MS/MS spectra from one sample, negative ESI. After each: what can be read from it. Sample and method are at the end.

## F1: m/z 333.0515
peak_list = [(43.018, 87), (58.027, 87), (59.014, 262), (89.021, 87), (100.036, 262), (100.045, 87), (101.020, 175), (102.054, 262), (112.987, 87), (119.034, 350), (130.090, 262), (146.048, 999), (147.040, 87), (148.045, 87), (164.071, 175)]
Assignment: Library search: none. No confident formula. Low-mass fragments fit 59.014 C2H3O2-, 43.018 C2H3O-. Elutes at 272 s.

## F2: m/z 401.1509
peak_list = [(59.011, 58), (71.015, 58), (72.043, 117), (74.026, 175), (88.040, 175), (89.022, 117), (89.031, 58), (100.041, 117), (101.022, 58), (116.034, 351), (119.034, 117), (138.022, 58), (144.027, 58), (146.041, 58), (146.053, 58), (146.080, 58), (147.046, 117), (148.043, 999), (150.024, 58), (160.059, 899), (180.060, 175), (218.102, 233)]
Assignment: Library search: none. No confident formula. Low-mass fragments fit 116.034 C4H6NO3-, 100.041 C4H6NO2-, 88.040 C3H6NO2-, 74.026 C2H4NO2-, 71.015 C3H3O2-. Elutes at 272 s.

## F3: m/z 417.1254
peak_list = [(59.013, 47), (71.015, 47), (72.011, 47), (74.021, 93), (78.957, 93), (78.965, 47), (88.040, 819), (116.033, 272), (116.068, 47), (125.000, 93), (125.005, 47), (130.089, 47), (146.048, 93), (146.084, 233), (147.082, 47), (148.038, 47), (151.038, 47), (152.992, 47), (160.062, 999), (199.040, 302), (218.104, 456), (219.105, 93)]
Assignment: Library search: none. No confident formula. Low-mass fragments fit 88.040 C3H6NO2-. Elutes at 272 s.

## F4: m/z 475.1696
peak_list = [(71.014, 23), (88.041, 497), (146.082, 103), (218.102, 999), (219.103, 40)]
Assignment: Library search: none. No confident formula. Low-mass fragments fit 146.082 C6H12NO3-, 88.041 C3H6NO2-. Elutes at 272 s.

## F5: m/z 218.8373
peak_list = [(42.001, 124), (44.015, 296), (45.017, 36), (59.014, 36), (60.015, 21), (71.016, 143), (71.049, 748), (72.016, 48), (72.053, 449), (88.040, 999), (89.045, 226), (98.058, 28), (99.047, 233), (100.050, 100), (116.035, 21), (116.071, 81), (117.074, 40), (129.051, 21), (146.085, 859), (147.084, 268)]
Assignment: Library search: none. No confident formula. Elutes at 272 s.

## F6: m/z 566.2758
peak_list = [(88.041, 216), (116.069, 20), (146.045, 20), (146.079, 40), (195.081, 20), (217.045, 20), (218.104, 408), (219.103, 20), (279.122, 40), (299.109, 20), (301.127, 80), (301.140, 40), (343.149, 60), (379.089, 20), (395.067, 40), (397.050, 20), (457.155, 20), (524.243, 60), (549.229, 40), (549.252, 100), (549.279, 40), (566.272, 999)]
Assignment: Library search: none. No confident formula. Mass differences fit NH3 to 549.252. Low-mass fragments fit 88.041 C3H6NO2-. Elutes at 272 s.

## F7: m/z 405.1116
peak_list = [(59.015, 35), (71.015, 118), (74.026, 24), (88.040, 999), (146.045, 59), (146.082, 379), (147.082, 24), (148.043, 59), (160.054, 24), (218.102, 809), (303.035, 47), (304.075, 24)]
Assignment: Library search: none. Tentative formulas, best first: C19H21N2O6S- (100% of fragment height). Low-mass fragments fit 146.082 C6H12NO3-, 88.040 C3H6NO2-, 71.015 C3H3O2-. Elutes at 273 s.

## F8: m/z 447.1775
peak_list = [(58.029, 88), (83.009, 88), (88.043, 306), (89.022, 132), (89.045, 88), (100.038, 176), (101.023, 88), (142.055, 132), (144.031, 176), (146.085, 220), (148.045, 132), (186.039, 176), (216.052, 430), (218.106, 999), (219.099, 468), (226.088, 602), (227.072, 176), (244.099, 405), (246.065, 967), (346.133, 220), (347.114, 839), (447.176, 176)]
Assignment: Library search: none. No confident formula. Mass differences fit C8H13NO5 to 244.099. Low-mass fragments fit 58.029 C2H4NO-. Elutes at 273 s.

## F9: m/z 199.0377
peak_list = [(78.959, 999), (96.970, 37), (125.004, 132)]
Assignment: Best ion formula, uncertain: C5H12O6P-. Elutes at 273 s.
Peaks: m/z 78.959 O3P- (loss of C5H12O3)

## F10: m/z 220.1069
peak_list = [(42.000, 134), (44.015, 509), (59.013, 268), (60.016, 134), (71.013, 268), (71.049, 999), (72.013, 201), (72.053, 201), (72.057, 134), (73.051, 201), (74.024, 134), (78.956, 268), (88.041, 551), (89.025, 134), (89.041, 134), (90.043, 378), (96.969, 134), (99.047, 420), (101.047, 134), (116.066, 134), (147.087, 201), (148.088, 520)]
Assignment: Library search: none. No confident formula. Low-mass fragments fit 88.041 C3H6NO2-, 74.024 C2H4NO2-, 71.013 C3H3O2-, 59.013 C2H3O2-. The spectrum may be mixed. Elutes at 274 s.

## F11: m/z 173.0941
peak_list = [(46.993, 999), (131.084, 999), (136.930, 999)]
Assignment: Best ion formula, uncertain: C7H13N2O3-. This scan alone may not settle the call. Some main peaks are unassigned, so the spectrum may be mixed. Elutes at 274 s.

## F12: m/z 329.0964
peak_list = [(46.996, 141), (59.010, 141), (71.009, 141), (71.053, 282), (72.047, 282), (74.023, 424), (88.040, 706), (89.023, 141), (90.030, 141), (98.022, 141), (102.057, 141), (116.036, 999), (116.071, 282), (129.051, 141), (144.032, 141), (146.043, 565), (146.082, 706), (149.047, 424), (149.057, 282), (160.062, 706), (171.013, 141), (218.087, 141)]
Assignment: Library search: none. No confident formula. Low-mass fragments fit 146.082 C6H12NO3-, 116.071 C5H10NO2-, 102.057 C4H8NO2-, 89.023 C3H5O3-, 88.040 C3H6NO2-, 72.047 C3H6NO-. Elutes at 274 s.

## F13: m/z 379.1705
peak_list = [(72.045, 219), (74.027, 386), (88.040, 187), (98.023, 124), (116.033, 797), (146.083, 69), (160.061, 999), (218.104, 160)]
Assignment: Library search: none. No confident formula. Low-mass fragments fit 88.040 C3H6NO2-, 72.045 C3H6NO-. Elutes at 274 s.

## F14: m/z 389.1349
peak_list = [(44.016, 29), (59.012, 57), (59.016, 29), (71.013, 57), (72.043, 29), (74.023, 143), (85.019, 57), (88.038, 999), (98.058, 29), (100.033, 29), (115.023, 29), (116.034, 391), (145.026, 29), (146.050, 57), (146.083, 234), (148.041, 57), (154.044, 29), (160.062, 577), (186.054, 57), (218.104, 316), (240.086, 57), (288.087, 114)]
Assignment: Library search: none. No confident formula. Low-mass fragments fit 116.034 C4H6NO3-, 71.013 C3H3O2-. Elutes at 274 s.

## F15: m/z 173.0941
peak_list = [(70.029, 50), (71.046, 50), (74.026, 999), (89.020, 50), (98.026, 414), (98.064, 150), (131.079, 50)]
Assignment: Best ion formula, uncertain: C7H13N2O3-. Elutes at 275 s.
Peaks: m/z 70.029 C3H4NO- (loss of C4H9NO2); m/z 74.026 C2H4NO2- (loss of C5H9NO)

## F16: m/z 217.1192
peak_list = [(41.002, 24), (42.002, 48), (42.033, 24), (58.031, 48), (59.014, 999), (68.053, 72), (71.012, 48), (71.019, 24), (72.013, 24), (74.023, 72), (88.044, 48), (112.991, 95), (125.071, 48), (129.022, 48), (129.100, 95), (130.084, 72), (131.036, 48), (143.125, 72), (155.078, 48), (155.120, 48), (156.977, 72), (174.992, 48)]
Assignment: Likely formula C9H18N2O4 ([M-H]-, ion C9H17N2O4-). The spectrum may be mixed. Elutes at 275 s.
Peaks: m/z 59.014 C2H3O2- (loss of C7H14N2O2); m/z 125.071 C6H9N2O- (loss of C3H8O3); m/z 131.036 C5H7O4- (loss of C4H10N2); m/z 155.120 C8H15N2O- (loss of CH2O3)

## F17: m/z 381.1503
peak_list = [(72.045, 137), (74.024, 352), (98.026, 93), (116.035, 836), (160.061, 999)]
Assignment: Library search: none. No confident formula. Low-mass fragments fit 116.035 C4H6NO3-, 74.024 C2H4NO2-, 72.045 C3H6NO-. Elutes at 275 s.

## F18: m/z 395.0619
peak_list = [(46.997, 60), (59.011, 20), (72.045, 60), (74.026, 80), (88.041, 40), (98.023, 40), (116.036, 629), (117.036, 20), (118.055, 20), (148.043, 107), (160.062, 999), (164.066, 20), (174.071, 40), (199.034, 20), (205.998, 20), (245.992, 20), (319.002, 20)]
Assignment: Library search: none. No confident formula. Low-mass fragments fit 74.026 C2H4NO2-, 72.045 C3H6NO-. Elutes at 275 s.

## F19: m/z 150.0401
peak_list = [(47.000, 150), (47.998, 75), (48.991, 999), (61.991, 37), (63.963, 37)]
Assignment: Best ion formula, uncertain: C4H8NO5-. This scan alone may not settle the call. Some main peaks are unassigned, so the spectrum may be mixed. Elutes at 275 s.

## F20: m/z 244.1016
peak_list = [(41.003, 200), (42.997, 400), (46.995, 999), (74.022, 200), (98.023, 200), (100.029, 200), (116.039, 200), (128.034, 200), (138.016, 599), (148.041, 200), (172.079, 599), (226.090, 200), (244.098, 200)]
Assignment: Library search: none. No confident formula. Mass differences fit H2O to 226.090. Low-mass fragments fit 41.003 C2HO-. Elutes at 275 s.

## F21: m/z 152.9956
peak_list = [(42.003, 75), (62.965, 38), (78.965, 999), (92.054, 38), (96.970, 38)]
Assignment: Best ion formula, uncertain: C3H6O5P-. Some main peaks are unassigned, so the spectrum may be mixed. Elutes at 276 s.

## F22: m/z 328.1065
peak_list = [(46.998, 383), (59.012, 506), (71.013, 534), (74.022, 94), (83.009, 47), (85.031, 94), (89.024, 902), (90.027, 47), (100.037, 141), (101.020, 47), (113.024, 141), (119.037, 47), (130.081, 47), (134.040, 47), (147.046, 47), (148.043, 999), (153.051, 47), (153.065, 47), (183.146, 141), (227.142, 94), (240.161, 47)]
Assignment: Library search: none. No confident formula. Mass differences fit C6H12O6 to 148.043. Low-mass fragments fit 89.024 C3H5O3-, 71.013 C3H3O2-. Elutes at 276 s.

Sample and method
Sample origin: Homo sapiens
Instrument: ABI Sciex 6600 TripleTOF
Genotype: circLARP2 knockout
Strain: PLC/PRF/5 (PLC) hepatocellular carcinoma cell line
Material: Cultured cells
Sample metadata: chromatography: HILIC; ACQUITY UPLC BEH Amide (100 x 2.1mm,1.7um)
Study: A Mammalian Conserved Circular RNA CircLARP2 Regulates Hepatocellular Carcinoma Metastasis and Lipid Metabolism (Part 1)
